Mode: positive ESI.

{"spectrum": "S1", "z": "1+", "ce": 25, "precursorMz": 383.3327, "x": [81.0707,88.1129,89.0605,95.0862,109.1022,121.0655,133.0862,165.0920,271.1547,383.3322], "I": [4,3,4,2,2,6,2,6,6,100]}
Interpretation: The ion is C27H43O+. A better scan would help confirm this. Retention 1.6 min.

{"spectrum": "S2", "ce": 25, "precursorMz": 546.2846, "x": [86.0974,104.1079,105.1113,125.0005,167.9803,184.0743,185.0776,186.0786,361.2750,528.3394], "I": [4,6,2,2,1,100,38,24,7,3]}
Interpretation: Tentatively the lipid LPS 20:4 (C26H44NO9P, [M+H]+). The spectrum may be mixed. Retention 1.6 min.
Annotated peaks: 86.0974 C5H12N+; 104.1079 C5H14NO+; 184.0743 C5H15NO4P+

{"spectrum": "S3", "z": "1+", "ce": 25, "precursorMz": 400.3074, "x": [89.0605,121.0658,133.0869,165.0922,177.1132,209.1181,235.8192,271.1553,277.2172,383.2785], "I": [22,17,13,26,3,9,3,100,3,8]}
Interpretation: [M+NH4]+ of C22H38O5, probably Triton X-45(n=4), CC(C)(C)CC(C)(C)c1ccc(OCCOCCOCCOCCO)cc1. Likely class: Benzene and substituted derivatives. Retention 1.6 min.
Annotated peaks: 121.0658 C8H9O+; 165.0922 C10H13O2+; 209.1181 C12H17O3+; 271.1553 C14H23O5+ (*c1ccc(OCCOCCOCCOCCO)cc1)
Structure candidates for C22H38O5 [M+NH4]+, most likely first: 78% Triton X-45(n=4), CC(C)(C)CC(C)(C)c1ccc(OCCOCCOCCOCCO)cc1; 22% something else

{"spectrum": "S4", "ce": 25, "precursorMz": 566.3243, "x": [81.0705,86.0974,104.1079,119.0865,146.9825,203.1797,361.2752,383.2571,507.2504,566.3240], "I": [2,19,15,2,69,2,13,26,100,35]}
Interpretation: The ion is C28H50NNaO7P+. Retention 1.6 min.

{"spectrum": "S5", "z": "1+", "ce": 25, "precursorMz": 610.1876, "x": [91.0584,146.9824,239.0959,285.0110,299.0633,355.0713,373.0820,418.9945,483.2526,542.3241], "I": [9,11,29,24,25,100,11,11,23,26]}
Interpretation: Likely siloxane background ion. A better scan would help confirm this. Retention 1.7 min.

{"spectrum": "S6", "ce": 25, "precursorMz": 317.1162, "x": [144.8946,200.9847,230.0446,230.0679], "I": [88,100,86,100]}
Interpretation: The ion is C16H22KO4+. This ion alone may not settle the call. Retention 1.7 min.

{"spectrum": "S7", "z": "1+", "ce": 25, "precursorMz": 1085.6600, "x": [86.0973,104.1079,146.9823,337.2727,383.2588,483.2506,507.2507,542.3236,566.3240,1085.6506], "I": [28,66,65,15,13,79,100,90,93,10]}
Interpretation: Fragments with one fitting formula: 104.1079 C5H14NO+, 86.0973 C5H12N+. No formula scored well. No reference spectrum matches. Retention 1.7 min.

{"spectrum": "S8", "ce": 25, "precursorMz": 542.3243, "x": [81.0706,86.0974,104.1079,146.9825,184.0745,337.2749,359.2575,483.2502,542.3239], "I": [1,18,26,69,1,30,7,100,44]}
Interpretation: The ion is C26H50NNaO7P+. Likely class: Glycerophospholipids. Retention 1.7 min.
Annotated peaks: 86.0974 C5H12N+; 104.1079 C5H14NO+; 146.9825 C2H5NaO4P+; 337.2749 C19H38NaO3+; 359.2575 C21H36NaO3+; 542.3239 C26H50NNaO7P+ precursor

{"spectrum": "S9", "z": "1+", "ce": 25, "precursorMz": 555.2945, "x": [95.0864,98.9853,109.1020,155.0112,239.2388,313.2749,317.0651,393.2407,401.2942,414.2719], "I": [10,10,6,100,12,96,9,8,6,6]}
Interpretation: Probably LPI 16:0, C25H49O12P, as [M+H-H2O]+. Retention 1.7 min.
Annotated peaks: 95.0864 C7H11+; 98.9853 H4O4P+; 109.1020 C8H13+; 155.0112 C3H8O5P+; 239.2388 C16H31O+; 317.0651 C9H18O10P+; 401.2942 C22H41O6+

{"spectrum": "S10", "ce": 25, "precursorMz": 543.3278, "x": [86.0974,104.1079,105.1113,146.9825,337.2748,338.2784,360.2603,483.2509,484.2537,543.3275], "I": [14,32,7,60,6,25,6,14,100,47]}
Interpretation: The ion is C26H50NNaO7P+. What was isolated is the M+1 isotope of that ion. Retention 1.7 min.

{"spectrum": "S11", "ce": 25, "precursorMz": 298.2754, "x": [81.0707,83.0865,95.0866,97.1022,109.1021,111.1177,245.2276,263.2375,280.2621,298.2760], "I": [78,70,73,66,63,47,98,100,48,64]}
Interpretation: The ion is C18H36NO2+. Likely class: Fatty Acyls. Retention 1.7 min.
Annotated peaks: 81.0707 C6H9+; 83.0865 C6H11+; 95.0866 C7H11+; 97.1022 C7H13+; 109.1021 C8H13+; 111.1177 C8H15+; 245.2276 C18H29+ (2 H2O + NH3 lost); 298.2760 C18H36NO2+ precursor
Structure candidates for C18H35NO2 [M+H]+, most likely first: 13% CCCCCCCCCC(=O)CCCCCCCC(N)=O (in silico); 3% 10-oxooctadecanamide, CCCCCCCCC(=O)CCCCCCCCC(N)=O; 84% something else

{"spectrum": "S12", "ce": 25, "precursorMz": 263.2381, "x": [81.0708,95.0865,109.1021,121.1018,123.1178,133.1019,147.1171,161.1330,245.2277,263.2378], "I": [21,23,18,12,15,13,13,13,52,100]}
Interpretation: The ion is C18H31O+. Likely class: Fatty Acyls. Retention 1.7 min.
Annotated peaks: 81.0708 C6H9+; 95.0865 C7H11+; 109.1021 C8H13+; 121.1018 C9H13+; 123.1178 C9H15+; 133.1019 C10H13+; 147.1171 C11H15+; 161.1330 C12H17+; 245.2277 C18H29+ (H2O lost); 263.2378 C18H31O+ precursor

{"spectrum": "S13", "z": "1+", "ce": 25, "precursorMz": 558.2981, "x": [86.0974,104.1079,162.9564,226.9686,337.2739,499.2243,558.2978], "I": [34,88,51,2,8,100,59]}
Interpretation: Best ion formula, uncertain: C26H50KNO7P+. Likely class: Glycerophospholipids. Retention 1.7 min.
Annotated peaks: 86.0974 C5H12N+; 104.1079 C5H14NO+; 162.9564 C2H5KO4P+; 558.2978 C26H50KNO7P+ precursor

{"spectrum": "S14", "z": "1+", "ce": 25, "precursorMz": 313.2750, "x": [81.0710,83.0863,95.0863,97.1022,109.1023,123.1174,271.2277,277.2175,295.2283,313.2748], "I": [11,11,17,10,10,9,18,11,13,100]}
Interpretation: The ion is C19H37O3+. Retention 1.7 min.
Annotated peaks: 81.0710 C6H9+; 83.0863 C6H11+; 95.0863 C7H11+; 97.1022 C7H13+; 109.1023 C8H13+; 123.1174 C9H15+; 313.2748 C19H37O3+ precursor

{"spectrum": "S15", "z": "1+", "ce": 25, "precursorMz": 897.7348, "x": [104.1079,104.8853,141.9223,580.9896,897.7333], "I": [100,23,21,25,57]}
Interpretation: The ion is C55H102KO6+. This ion alone may not settle the call. Much of the strong signal is not assigned to this ion. Retention 1.7 min.

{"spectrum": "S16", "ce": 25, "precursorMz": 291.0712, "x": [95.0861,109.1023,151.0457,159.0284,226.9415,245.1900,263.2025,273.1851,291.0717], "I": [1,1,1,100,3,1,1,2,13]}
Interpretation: [M+Na]+ of C10H12N4O5, probably Inosine, O=c1nc[nH]c2c1ncn2C1OC(CO)C(O)C1O. Likely class: Purine nucleosides. Retention 1.8 min.
Annotated peaks: 159.0284 C5H4N4NaO+; 291.0717 C10H12N4NaO5+ precursor
Structure candidates for C10H12N4O5 [M+Na]+, most likely first: 90% Inosine, O=c1nc[nH]c2c1ncn2C1OC(CO)C(O)C1O; 10% something else

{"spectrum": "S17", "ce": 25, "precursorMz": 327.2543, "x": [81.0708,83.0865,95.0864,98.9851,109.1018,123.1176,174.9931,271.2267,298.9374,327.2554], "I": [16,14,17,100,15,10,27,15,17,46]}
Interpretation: The ion is C19H35O4+. A better scan would help confirm this. Retention 1.8 min.

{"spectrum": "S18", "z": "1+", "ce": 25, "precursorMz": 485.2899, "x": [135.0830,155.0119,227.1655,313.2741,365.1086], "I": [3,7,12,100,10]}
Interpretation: Best ion formula, uncertain: C22H46O9P+. Retention 1.8 min.

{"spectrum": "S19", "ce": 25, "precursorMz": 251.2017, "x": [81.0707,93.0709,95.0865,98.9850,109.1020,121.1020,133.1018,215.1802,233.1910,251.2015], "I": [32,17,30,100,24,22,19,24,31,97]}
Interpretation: The ion is C16H27O2+. Retention 1.8 min.
Annotated peaks: 81.0707 C6H9+; 93.0709 C7H9+; 95.0865 C7H11+; 109.1020 C8H13+; 121.1020 C9H13+; 133.1018 C10H13+; 233.1910 C16H25O+ (H2O lost); 251.2015 C16H27O2+ precursor

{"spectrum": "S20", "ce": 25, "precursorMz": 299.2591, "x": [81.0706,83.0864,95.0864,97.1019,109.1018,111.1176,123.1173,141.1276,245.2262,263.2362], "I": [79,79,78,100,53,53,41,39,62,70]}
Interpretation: Ion C18H35O3+, likely [M+H]+ of C18H34O3; structure open. Retention 1.8 min.
Annotated peaks: 81.0706 C6H9+; 83.0864 C6H11+; 95.0864 C7H11+; 97.1019 C7H13+; 109.1018 C8H13+; 111.1176 C8H15+; 123.1173 C9H15+; 141.1276 C9H17O+
Structure candidates for C18H34O3 [M+H]+, most likely first: 23% FA 18:1+1O, CCCCCCCCC1OC1CCCCCCCC(=O)O; 5% 10-Oxooctadecanoic acid, CCCCCCCCC(=O)CCCCCCCCC(=O)O; 4% 12-Oxooctadecanoic acid, CCCCCCC(=O)CCCCCCCCCCC(=O)O; 68% something else

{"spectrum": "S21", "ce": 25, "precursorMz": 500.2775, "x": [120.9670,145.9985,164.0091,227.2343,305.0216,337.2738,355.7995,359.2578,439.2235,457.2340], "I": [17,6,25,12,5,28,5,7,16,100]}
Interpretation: The ion is C23H44NNaO7P+. A better scan would help confirm this. Retention 1.8 min.

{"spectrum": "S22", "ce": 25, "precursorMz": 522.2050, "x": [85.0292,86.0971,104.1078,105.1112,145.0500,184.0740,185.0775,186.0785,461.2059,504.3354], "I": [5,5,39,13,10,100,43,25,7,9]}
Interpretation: Fragments with one fitting formula: 104.1078 C5H14NO+, 86.0971 C5H12N+, 85.0292 C4H5O2+. No formula scored well. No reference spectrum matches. The spectrum may be mixed. Retention 1.8 min.

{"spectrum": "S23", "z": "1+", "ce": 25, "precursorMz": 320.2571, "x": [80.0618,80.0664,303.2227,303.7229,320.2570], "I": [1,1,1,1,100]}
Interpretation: The ion is C18H35NNaO2+. This ion alone may not settle the call. Retention 1.9 min.

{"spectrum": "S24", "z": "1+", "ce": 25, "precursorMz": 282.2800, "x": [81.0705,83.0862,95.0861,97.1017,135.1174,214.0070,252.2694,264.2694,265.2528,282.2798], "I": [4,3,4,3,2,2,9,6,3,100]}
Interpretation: Mass differences fit H2O to 264.2694, CH2O to 252.2694. Fragments with one fitting formula: 97.1017 C7H13+, 95.0861 C7H11+, 83.0862 C6H11+, 81.0705 C6H9+. No formula scored well. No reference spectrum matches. Retention 1.9 min.

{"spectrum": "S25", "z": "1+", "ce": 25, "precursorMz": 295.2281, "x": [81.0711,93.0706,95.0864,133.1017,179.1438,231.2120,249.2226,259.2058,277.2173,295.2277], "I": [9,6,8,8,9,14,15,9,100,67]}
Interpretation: Ion C18H31O3+, likely [M+H]+ of C18H30O3; structure open. Retention 1.9 min.

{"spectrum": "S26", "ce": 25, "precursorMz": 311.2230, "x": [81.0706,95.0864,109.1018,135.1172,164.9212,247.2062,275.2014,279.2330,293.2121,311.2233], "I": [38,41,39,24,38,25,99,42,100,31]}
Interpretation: The ion is C18H31O4+. Retention 1.9 min.
Annotated peaks: 81.0706 C6H9+; 95.0864 C7H11+; 109.1018 C8H13+; 135.1172 C10H15+; 311.2233 C18H31O4+ precursor

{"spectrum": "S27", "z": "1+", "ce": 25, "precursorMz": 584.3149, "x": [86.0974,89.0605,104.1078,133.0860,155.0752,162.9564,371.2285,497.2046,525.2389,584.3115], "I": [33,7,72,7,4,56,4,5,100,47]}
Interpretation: Fragments with one fitting formula: 104.1078 C5H14NO+, 89.0605 C4H9O2+, 86.0974 C5H12N+. No formula scored well. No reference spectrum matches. Retention 1.9 min.

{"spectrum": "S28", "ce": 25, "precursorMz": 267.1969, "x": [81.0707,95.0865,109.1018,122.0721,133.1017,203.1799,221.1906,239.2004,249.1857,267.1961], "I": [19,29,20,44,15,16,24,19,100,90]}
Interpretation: Fragments with one fitting formula: 133.1017 C10H13+, 109.1018 C8H13+, 95.0865 C7H11+, 81.0707 C6H9+. No formula scored well. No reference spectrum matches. Retention 2.0 min.

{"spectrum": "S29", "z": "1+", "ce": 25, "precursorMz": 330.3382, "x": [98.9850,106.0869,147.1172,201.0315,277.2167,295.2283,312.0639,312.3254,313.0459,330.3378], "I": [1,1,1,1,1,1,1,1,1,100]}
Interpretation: Best ion formula, uncertain: C20H44NO2+. Retention 2.0 min.

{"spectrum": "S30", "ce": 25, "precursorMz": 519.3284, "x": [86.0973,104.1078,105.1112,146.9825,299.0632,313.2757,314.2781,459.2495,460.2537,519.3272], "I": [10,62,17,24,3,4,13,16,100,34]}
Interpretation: The ion is C24H50NNaO7P+. What was isolated is the M+1 isotope of that ion. Retention 2.0 min.

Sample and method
Species: Mus musculus
MS platform: Thermo Q Exactive Plus Orbitrap
Material: liver
Time: 16 weeks
Genotype: wild type
Method: positive mode, reversed phase C18
Treatment: high-fat diet
Sample: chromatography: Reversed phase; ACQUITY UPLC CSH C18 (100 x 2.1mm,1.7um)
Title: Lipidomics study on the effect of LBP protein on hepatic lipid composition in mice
